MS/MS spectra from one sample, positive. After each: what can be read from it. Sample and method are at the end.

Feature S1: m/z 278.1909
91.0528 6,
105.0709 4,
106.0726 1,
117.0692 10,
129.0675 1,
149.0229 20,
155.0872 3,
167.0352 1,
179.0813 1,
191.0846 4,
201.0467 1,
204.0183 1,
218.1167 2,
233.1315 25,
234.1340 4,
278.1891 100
Precursor loses C2H7N to 233.1315. Ion formula probably C20H24N+. A better scan would help confirm this. It comes off at 0.3 min.

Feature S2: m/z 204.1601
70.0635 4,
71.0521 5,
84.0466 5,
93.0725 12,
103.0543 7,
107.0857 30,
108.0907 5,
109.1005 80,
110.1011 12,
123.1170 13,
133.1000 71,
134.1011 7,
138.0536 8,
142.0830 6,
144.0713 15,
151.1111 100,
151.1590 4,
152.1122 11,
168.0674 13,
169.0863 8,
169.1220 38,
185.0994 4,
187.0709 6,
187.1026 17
Precursor loses H2O + NH3 to 169.1220. Ion formula probably C10H22NO3+. A better scan would help confirm this. It comes off at 0.4 min.

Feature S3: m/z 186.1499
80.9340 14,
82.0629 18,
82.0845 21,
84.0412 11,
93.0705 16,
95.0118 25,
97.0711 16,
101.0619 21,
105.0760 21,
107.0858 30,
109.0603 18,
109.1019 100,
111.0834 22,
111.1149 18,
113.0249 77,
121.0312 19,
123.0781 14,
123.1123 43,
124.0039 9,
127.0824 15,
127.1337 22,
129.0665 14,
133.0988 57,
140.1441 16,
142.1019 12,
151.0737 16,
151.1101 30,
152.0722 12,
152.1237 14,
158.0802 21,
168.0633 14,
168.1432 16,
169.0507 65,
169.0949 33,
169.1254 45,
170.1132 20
Precursor loses CH2O2 to 140.1441. Composition C10H20NO2+; not identified further. It comes off at 0.4 min.

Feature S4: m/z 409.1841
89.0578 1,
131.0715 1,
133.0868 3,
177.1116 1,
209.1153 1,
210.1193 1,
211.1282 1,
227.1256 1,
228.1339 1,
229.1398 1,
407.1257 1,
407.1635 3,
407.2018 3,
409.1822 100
Composition C16H34KO9+; not identified further. Another ion of the same compound would help confirm this. It comes off at 0.5 min.

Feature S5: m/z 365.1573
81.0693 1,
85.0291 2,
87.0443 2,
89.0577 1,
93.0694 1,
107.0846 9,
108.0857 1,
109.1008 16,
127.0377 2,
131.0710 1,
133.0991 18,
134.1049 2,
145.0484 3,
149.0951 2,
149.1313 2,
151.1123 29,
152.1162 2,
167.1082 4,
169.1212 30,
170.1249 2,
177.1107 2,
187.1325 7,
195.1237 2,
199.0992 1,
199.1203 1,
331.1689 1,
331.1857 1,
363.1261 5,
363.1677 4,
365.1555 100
By mass alone: 87.0443 C4H7O2+, 85.0291 C4H5O2+. Ranked ion formulas (unconfirmed): C19H25O7+ (82% of fragment height). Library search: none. It comes off at 0.5 min.

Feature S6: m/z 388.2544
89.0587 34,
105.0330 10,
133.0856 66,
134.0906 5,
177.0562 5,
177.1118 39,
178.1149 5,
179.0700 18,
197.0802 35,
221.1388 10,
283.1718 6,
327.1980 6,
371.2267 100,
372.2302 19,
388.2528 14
Precursor loses NH3 to 371.2267. [M+NH4]+ of C16H34O9, probably Octaethylene glycol, OCCOCCOCCOCCOCCOCCOCCOCCO. Likely class: Organooxygen compounds. It comes off at 0.5 min.
Candidates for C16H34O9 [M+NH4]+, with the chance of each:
0.87 Octaethylene glycol, OCCOCCOCCOCCOCCOCCOCCOCCO
0.13 something else

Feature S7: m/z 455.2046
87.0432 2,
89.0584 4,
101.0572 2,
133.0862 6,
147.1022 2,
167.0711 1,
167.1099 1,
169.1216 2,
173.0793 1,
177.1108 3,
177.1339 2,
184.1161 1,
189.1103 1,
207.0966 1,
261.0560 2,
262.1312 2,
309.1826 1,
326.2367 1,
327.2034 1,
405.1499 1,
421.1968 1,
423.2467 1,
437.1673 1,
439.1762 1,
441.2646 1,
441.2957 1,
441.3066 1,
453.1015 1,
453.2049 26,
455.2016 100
Ion formula probably C21H36KO8+. Another ion of the same compound would help confirm this. It comes off at 0.5 min.

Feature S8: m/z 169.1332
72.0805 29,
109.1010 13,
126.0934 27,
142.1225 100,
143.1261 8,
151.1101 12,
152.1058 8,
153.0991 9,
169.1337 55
Precursor loses HCN to 142.1225. C9H17N2O+; most likely C9H16N2O as [M+H]+. No structure assigned. A better scan would help confirm this. It comes off at 0.5 min.

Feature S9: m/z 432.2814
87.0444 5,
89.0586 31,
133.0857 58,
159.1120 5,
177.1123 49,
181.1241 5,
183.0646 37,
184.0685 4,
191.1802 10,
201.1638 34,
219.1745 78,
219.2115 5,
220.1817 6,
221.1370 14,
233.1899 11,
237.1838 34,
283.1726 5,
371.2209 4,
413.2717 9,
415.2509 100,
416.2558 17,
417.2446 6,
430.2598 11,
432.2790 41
Precursor loses NH3 to 415.2509. [M+NH4]+ of C18H38O10, probably Nonaethylene glycol, OCCOCCOCCOCCOCCOCCOCCOCCOCCO. Likely class: Organooxygen compounds. A better scan would help confirm this. It comes off at 0.5 min.
Candidates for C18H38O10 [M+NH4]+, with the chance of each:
0.79 Nonaethylene glycol, OCCOCCOCCOCCOCCOCCOCCOCCOCCO
0.21 something else

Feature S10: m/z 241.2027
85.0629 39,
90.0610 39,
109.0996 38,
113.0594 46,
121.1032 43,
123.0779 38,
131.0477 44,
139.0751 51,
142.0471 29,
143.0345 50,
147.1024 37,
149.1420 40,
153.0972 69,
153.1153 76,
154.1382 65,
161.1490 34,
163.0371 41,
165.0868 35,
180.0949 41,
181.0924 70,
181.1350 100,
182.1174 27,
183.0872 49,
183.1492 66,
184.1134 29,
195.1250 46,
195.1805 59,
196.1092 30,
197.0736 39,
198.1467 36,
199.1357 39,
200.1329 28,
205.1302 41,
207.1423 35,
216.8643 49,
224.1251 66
Composition C12H25N4O+; not identified further. Another ion of the same compound would help confirm this. It comes off at 0.6 min.

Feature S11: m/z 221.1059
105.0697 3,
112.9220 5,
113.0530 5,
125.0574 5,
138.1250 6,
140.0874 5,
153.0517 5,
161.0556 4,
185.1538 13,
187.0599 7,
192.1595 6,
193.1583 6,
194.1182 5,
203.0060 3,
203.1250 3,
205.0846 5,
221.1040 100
Ion formula probably C10H18KN2O+. Another ion of the same compound would help confirm this. It comes off at 0.6 min.

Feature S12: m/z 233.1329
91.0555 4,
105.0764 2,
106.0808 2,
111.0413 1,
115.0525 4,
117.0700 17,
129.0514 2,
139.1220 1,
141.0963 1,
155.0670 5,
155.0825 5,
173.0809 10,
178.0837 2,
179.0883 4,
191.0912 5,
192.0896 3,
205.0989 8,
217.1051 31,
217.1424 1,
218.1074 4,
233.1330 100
Assigned ions: 205.0989 C16H13+, 117.0700 C9H9+, 115.0525 C9H7+, 91.0555 C7H7+. Ion formula probably C18H17+. Possibly formed in the source. It comes off at 0.6 min.

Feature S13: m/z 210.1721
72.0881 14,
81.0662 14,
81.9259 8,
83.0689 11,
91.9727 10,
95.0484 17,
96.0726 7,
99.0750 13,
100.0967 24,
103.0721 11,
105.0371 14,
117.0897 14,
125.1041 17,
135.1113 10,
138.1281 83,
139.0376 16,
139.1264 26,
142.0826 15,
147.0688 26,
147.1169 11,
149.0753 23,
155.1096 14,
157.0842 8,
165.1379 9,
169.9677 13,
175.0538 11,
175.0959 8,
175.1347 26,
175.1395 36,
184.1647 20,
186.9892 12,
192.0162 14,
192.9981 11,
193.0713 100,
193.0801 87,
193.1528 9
Precursor loses H2O + NH3 to 175.1347. By mass alone: 138.1281 C9H16N+. Formula: undetermined. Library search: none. It comes off at 1.0 min.

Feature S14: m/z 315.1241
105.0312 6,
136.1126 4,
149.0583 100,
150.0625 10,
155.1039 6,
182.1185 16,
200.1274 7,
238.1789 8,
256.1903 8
[M+H]+ of C18H18O5, probably Diethylene glycol dibenzoate, O=C(OCCOCCOC(=O)c1ccccc1)c1ccccc1. It comes off at 2.0 min.
Candidates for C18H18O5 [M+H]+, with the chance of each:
0.81 Diethylene glycol dibenzoate, O=C(OCCOCCOC(=O)c1ccccc1)c1ccccc1
0.19 something else

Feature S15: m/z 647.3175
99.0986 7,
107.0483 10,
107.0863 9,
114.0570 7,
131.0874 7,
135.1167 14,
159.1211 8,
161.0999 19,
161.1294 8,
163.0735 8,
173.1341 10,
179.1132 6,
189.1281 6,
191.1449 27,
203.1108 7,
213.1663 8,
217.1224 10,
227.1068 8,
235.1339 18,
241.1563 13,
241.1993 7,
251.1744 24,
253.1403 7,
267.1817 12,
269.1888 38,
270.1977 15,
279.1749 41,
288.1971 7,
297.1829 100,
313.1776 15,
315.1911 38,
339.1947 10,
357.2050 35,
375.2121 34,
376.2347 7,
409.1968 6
By mass alone: 107.0863 C8H11+. Ranked ion formulas (unconfirmed): C36H48NaO9+ (95% of fragment height). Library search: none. It comes off at 2.3 min.

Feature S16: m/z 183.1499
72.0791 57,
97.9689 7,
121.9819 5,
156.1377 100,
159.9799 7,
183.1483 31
Precursor loses HCN to 156.1377. C10H19N2O+; most likely C10H18N2O as [M+H]+. No structure assigned. A better scan would help confirm this. It comes off at 2.4 min.
Candidates, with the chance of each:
0.07 N-(1-cyano-2-methylpropyl)-3-methylbutanamide, CC(C)CC(=O)NC(C#N)C(C)C as [M+H]+
0.04 Valrocemide, CCCC(CCC)C(=O)NCC(N)=O as [M+H-H2O]+
0.03 N-(1-cyano-2-methylpropyl)-2,2-dimethylpropanamide, CC(C)C(C#N)NC(=O)C(C)(C)C as [M+H]+
0.86 something else

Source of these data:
Organism or sample type: Euphorbia weberbaueri
Acquired on: Maxis II q-TOF
Preparation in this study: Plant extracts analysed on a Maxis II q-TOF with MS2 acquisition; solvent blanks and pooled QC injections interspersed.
Title: Various plant parts
